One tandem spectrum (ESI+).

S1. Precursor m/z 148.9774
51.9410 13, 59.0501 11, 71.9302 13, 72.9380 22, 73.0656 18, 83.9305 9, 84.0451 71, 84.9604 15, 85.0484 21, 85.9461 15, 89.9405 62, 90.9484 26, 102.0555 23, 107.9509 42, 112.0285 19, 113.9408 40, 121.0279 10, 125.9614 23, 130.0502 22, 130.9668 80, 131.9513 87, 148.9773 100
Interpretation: Likely iron adduct ion: FeC2H7NO3+. Retention 1.0 min.

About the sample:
Species: Mus musculus
MS platform: Q-Exactive
Study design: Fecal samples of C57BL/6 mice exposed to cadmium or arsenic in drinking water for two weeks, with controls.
Material: feces
Medium: drinking water
Time: 2 weeks exposure
Strain: C57BL/6
Method: nanoLC Q-Exactive positive DDA
Data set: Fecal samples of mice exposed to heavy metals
